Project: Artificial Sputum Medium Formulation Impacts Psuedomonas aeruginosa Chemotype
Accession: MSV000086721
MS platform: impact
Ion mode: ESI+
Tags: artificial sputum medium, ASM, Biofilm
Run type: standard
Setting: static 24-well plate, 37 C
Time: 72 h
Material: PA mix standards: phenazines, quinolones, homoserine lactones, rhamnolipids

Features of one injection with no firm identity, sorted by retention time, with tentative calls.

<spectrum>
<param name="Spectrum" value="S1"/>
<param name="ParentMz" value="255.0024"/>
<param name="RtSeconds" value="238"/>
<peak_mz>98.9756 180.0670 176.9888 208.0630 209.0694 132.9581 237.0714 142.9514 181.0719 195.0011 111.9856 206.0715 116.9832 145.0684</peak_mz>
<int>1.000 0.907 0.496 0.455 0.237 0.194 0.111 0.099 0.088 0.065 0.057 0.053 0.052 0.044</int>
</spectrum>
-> Likely inorganic or metal-containing ion. A better scan would help confirm this.

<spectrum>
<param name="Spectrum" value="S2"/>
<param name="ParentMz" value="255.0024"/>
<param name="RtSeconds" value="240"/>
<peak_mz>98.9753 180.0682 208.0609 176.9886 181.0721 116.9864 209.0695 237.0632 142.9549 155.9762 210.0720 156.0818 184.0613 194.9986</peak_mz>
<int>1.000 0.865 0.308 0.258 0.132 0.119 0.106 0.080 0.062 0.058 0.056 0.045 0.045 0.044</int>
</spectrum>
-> Likely inorganic or metal-containing ion. A better scan would help confirm this.

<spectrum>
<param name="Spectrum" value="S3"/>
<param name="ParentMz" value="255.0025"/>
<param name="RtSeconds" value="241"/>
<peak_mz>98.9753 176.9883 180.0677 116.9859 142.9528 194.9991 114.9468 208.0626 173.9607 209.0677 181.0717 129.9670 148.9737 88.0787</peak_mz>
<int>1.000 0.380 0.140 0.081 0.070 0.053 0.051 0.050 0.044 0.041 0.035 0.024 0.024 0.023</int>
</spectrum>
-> Likely inorganic or metal-containing ion.

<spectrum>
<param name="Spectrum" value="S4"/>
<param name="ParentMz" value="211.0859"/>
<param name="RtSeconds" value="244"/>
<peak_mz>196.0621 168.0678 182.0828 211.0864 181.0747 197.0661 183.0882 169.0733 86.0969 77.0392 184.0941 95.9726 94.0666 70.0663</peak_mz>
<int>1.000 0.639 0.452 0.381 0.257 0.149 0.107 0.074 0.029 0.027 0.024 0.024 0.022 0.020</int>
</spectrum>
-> Likely Pyocyanin, C[n+]1c2ccccc2nc2c([O-])cccc21 (C13H10N2O, [M+H]+). Class: Diazanaphthalenes.
Peak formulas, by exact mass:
- m/z 168.0678 C11H8N2+•
- m/z 181.0747 C12H9N2+ (loss of CH2O)
- m/z 182.0828 C12H10N2+•
- m/z 196.0621 C12H8N2O+•
- m/z 211.0864 precursor
Ranked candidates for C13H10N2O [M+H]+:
- Pyocyanin, C[n+]1c2ccccc2nc2c([O-])cccc21 87%
- none of these 13%

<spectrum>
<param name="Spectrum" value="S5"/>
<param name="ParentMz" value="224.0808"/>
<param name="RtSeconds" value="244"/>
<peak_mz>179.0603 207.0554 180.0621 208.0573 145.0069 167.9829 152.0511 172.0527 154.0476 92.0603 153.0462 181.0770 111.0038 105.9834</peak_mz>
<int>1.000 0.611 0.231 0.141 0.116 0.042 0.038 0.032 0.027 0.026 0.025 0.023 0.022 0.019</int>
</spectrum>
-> Likely phenazine-1-carboxamide, NC(=O)c1cccc2nc3ccccc3nc12 (C13H9N3O, [M+H]+). Class: Diazanaphthalenes. A better scan would help confirm this.
Peak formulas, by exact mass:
- m/z 179.0603 C12H7N2+ (loss of CH3NO)
- m/z 207.0554 C13H7N2O+ (loss of NH3)
Ranked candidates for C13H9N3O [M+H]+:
- phenazine-1-carboxamide, NC(=O)c1cccc2nc3ccccc3nc12 73%
- none of these 27%

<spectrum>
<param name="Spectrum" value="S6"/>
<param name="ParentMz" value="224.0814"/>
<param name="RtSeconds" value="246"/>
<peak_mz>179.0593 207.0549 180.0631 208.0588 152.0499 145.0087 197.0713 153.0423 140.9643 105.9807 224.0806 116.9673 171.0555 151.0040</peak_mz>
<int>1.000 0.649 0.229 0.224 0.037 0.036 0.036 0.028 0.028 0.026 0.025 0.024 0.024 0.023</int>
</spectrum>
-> Likely phenazine-1-carboxamide, NC(=O)c1cccc2nc3ccccc3nc12 (C13H9N3O, [M+H]+). Class: Diazanaphthalenes. A better scan would help confirm this.
Peak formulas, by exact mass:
- m/z 179.0593 C12H7N2+ (loss of CH3NO)
- m/z 207.0549 C13H7N2O+ (loss of NH3)
- m/z 224.0806 precursor
Ranked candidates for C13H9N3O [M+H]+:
- phenazine-1-carboxamide, NC(=O)c1cccc2nc3ccccc3nc12 70%
- none of these 30%

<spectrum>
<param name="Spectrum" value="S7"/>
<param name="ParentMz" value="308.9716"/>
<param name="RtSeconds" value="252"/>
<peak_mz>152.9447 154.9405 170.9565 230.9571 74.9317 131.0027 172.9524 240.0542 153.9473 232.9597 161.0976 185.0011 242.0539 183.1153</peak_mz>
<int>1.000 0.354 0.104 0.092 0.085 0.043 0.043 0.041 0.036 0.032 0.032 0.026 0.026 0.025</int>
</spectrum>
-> Likely inorganic or metal-containing ion.

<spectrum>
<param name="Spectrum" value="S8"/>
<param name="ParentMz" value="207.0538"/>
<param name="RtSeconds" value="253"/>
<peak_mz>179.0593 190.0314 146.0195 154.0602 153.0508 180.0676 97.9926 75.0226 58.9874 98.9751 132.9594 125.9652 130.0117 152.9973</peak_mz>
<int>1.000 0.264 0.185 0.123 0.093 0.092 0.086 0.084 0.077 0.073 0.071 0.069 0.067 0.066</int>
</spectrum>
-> Composition C13H7N2O+; not identified further.
Peak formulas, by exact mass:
- m/z 179.0593 C12H7N2+ (loss of CO)
Ranked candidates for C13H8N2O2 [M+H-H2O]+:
- phenazine-1-carboxylic acid, O=C(O)c1cccc2nc3ccccc3nc12 30%
- none of these 70%

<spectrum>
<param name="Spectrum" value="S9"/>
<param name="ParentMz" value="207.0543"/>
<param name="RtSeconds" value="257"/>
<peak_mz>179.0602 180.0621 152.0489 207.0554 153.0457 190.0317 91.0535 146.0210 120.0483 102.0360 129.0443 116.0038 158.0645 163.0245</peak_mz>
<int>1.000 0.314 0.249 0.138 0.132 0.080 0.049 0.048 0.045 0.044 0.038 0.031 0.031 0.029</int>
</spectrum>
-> Tentatively phenazine-1-carboxylic acid, O=C(O)c1cccc2nc3ccccc3nc12 (C13H8N2O2, [M+H-H2O]+). Class: Diazanaphthalenes. A better scan would help confirm this.
Peak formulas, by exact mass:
- m/z 152.0489 C11H6N+ (loss of C2HNO)
- m/z 179.0602 C12H7N2+ (loss of CO)
- m/z 207.0554 precursor
Ranked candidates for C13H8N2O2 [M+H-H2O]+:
- phenazine-1-carboxylic acid, O=C(O)c1cccc2nc3ccccc3nc12 63%
- phenazin-1-yl formate, O=COc1cccc2nc3ccccc3nc12 9%
- none of these 28%

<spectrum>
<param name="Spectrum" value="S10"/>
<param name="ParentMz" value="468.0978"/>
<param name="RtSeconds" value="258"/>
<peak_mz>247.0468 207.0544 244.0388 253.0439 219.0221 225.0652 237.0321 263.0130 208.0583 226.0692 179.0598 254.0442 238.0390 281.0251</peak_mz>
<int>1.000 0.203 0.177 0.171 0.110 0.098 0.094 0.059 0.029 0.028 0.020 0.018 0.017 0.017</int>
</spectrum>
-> No confident match or formula.

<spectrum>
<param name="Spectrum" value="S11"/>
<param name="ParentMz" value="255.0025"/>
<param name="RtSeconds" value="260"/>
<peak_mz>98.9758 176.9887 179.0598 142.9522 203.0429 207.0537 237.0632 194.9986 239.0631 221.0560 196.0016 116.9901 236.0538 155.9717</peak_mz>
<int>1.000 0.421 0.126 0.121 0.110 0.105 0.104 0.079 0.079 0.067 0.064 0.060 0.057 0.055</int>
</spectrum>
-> Likely inorganic or metal-containing ion.

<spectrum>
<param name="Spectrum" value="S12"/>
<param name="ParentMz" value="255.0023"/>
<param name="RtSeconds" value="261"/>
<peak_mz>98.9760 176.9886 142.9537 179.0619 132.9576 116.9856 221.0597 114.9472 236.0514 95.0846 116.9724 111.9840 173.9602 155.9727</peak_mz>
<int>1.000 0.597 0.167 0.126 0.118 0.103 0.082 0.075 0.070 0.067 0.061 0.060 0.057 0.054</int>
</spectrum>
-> Likely inorganic or metal-containing ion.

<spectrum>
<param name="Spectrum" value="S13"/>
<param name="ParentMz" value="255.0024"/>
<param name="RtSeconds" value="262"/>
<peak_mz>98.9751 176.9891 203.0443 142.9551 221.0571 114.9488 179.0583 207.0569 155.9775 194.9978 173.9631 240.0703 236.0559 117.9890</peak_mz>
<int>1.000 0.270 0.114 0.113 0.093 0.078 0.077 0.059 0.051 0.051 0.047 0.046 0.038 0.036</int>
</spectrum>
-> Likely inorganic or metal-containing ion.

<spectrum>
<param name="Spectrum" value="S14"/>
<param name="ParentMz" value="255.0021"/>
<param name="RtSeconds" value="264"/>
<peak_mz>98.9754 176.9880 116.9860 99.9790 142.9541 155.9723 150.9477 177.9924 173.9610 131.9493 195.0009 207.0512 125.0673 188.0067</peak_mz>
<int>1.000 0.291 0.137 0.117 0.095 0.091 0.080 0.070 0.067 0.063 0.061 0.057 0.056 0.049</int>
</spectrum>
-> Likely inorganic or metal-containing ion.

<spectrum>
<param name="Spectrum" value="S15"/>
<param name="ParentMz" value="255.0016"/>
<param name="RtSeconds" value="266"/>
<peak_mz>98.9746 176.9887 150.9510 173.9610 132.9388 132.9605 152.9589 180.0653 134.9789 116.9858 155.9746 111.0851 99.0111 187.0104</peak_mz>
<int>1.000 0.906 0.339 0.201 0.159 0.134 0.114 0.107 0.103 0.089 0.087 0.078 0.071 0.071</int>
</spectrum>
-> Likely inorganic or metal-containing ion. A better scan would help confirm this.

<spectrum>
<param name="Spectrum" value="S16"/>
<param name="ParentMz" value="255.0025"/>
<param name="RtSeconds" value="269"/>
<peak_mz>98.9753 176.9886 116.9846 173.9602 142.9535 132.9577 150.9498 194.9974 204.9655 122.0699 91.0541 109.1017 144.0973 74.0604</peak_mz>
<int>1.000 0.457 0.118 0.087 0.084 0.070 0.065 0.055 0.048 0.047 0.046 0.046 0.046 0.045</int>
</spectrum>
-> Likely inorganic or metal-containing ion.

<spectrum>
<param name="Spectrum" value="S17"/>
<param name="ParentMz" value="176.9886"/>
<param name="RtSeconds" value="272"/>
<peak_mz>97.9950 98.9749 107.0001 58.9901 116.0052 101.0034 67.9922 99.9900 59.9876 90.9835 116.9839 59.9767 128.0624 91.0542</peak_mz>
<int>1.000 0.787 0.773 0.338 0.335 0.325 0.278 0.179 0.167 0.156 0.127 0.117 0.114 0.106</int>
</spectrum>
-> No confident match or formula.

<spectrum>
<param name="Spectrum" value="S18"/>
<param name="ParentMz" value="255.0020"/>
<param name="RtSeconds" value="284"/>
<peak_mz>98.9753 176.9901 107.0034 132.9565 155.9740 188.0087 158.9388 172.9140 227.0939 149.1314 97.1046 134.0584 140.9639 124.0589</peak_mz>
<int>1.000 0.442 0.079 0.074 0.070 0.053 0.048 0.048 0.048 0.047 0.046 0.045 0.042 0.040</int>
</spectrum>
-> Likely inorganic or metal-containing ion.

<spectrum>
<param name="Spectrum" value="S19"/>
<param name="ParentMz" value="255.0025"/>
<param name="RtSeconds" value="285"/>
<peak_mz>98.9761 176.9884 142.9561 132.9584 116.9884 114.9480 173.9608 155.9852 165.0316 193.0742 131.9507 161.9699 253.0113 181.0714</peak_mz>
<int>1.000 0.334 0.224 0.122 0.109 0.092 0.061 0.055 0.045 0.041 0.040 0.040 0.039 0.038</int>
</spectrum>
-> Likely inorganic or metal-containing ion.

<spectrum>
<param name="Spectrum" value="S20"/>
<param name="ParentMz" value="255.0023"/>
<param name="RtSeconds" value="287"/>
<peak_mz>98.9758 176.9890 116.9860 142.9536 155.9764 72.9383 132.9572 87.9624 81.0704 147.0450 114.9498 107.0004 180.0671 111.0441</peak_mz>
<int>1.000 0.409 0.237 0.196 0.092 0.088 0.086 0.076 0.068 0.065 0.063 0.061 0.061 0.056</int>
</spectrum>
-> Likely inorganic or metal-containing ion.

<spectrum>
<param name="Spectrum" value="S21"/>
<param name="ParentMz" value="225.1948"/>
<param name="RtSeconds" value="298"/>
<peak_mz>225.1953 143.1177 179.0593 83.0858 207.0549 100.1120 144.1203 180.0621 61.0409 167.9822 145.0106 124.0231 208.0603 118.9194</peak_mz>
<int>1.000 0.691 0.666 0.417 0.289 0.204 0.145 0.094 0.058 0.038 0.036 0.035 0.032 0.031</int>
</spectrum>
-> Likely Dicyclohexylurea, O=C(NC1CCCCC1)NC1CCCCC1 (C13H24N2O, [M+H]+).
Peak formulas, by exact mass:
- m/z 83.0858 C6H11+ (piece *C1CCCCC1)
- m/z 100.1120 C6H14N+ (piece *NC1CCCCC1)
- m/z 143.1177 C7H15N2O+ (piece *NC(=O)NC1CCCCC1)
- m/z 225.1953 precursor
Ranked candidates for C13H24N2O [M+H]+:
- Dicyclohexylurea, O=C(NC1CCCCC1)NC1CCCCC1 74%
- none of these 26%

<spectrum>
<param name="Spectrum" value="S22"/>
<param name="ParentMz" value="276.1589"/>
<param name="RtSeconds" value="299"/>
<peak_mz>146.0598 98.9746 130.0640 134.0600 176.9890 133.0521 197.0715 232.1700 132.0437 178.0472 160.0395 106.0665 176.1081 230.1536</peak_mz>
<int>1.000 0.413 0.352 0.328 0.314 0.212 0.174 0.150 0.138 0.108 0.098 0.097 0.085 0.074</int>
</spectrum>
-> Best ion formula, uncertain: C16H22NO3+.
Peak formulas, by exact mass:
- m/z 130.0640 C9H8N+
- m/z 132.0437 C8H6NO+
- m/z 133.0521 C8H7NO+•
- m/z 134.0600 C8H8NO+
- m/z 146.0598 C9H8NO+
- m/z 230.1536 C15H20NO+ (loss of CH2O2)
Ranked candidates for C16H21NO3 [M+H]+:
- 3-Heptyl-3-hydroxy-2,4(1H,3H)-quinoline-dione, CCCCCCCC1(O)C(=O)c2ccccc2N=C1O 10%
- CCCCCCOC(=O)Cc1c[nH]c2ccc(O)cc12 (in silico) 6%
- none of these 84%

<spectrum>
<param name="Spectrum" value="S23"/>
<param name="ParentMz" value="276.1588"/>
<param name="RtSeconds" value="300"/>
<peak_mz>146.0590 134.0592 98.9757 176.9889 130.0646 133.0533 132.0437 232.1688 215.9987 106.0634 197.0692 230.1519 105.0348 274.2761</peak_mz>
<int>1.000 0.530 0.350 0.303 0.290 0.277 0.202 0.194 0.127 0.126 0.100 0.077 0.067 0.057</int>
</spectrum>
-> Best ion formula, uncertain: C16H22NO3+.
Peak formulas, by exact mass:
- m/z 130.0646 C9H8N+
- m/z 132.0437 C8H6NO+
- m/z 134.0592 C8H8NO+
- m/z 146.0590 C9H8NO+
- m/z 230.1519 C15H20NO+ (loss of CH2O2)
- m/z 232.1688 C15H22NO+ (loss of CO2)
Ranked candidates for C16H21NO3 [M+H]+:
- 3-Heptyl-3-hydroxy-2,4(1H,3H)-quinoline-dione, CCCCCCCC1(O)C(=O)c2ccccc2N=C1O 10%
- CCCCCCOC(=O)Cc1c[nH]c2ccc(O)cc12 (in silico) 6%
- none of these 84%

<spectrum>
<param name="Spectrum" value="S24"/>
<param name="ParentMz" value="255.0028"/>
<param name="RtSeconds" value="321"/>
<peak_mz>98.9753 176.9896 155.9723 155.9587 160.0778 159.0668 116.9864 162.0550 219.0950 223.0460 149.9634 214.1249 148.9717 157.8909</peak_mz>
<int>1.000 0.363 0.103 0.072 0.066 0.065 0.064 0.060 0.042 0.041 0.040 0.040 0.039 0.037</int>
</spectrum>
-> Likely inorganic or metal-containing ion.

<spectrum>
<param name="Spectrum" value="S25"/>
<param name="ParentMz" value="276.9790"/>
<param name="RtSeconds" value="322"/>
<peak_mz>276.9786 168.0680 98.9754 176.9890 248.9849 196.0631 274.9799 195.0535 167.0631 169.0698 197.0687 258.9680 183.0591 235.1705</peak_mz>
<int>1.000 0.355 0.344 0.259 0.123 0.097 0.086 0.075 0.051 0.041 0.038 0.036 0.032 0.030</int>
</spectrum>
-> Probably not a sample metabolite as such: calcium adduct ion, CaC6H9N2O6S+.

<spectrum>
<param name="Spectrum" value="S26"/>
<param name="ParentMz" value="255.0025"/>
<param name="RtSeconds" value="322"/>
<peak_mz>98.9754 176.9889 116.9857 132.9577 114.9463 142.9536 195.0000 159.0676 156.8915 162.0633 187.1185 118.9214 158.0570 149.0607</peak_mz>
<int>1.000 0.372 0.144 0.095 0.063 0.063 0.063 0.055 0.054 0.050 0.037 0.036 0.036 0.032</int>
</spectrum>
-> Likely inorganic or metal-containing ion.

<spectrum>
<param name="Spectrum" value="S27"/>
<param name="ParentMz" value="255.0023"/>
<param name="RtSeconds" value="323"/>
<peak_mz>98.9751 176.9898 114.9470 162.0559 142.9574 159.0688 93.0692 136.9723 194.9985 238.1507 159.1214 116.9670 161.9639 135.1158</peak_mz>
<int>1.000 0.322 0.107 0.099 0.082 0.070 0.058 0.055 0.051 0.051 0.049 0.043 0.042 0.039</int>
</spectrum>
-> Likely inorganic or metal-containing ion.

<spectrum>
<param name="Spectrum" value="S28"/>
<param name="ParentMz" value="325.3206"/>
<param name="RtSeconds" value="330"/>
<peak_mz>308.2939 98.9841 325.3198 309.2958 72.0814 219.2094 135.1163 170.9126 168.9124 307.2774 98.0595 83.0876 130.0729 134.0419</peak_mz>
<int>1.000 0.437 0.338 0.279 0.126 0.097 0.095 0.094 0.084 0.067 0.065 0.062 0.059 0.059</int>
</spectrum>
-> Likely formula C20H40N2O ([M+H]+, ion C20H41N2O+).
Peak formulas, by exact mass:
- m/z 98.0595 C5H8NO+
- m/z 135.1163 C10H15+
- m/z 308.2939 C20H38NO+ (loss of NH3)
- m/z 325.3198 precursor

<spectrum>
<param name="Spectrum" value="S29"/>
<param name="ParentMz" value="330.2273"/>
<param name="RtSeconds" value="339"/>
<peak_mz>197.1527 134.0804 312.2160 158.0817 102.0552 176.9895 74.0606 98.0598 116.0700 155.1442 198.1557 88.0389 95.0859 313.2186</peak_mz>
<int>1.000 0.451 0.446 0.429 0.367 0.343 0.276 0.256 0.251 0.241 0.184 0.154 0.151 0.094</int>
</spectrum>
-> Likely formula C17H31NO5 ([M+H]+, ion C17H32NO5+).
Peak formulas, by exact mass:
- m/z 74.0606 C3H8NO+
- m/z 88.0389 C3H6NO2+
- m/z 95.0859 C7H11+
- m/z 98.0598 C5H8NO+
- m/z 102.0552 C4H8NO2+
- m/z 116.0700 C5H10NO2+
- m/z 134.0804 C5H12NO3+
- m/z 197.1527 C12H21O2+
- m/z 312.2160 C17H30NO4+ (loss of H2O)
